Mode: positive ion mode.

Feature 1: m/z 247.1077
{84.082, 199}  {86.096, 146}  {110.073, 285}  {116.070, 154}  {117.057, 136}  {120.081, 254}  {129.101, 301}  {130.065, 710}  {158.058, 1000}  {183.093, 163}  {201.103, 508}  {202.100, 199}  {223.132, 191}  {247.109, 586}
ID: C13H15N2O3+; most likely C13H14N2O3 as [M+H]+. No structure assigned. RT = 88 s

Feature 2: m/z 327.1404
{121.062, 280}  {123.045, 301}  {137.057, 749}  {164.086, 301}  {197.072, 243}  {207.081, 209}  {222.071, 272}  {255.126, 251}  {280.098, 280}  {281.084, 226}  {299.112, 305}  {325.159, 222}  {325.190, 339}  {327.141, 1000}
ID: Best ion formula, uncertain: C14H24NaO7+. The call may need more than this one scan. Much of the strong signal is not assigned to this ion. RT = 195 s

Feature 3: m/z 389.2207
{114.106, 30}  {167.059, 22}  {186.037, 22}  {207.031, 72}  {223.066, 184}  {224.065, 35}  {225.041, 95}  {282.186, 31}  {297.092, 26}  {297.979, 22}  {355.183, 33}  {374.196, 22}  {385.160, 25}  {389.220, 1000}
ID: No annotation. RT = 232 s

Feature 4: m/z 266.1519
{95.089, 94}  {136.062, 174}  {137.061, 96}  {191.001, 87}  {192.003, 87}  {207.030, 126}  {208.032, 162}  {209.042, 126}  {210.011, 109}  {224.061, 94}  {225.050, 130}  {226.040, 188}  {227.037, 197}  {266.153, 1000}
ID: Best ion formula, uncertain: C16H21NNaO+. This ion alone may not settle the call. RT = 238 s

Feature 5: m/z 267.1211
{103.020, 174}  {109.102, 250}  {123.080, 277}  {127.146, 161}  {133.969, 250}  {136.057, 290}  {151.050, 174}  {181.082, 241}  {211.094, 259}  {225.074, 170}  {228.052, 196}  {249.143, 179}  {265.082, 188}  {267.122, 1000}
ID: Best ion formula, uncertain: C12H20NaO5+. The call may need more than this one scan. RT = 352 s

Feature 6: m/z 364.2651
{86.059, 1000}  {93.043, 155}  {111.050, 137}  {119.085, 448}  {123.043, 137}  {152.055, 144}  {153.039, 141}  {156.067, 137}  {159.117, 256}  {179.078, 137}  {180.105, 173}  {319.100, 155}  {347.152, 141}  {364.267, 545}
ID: Fragments with one fitting formula: 159.117 C12H15+, 156.067 C7H10NO3+, 119.085 C9H11+. RT = 363 s

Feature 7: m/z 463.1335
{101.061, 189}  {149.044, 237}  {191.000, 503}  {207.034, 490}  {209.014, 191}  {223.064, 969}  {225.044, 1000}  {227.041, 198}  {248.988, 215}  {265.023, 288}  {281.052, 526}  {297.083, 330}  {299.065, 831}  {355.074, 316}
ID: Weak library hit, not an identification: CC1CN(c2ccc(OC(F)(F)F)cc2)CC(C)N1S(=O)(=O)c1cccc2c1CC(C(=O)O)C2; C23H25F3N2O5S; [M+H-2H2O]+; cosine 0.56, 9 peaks. RT = 440 s

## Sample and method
Organism: Slackia isoflavoniconvertens
MS platform: maXis
Preparation in this study: Anaerobic culture 72 h at 37 C in ISP2 with 1% arginine; untargeted LC-MS on a maXis QTOF.
Setting: anaerobic, 37 C
Method: maXis
Time: 72 h
Medium: ISP2 with 1% arginine
Strain: OB21GAM31
Data set: UCSF E lenta cultures of 30 isolates
Keywords: culture
Repository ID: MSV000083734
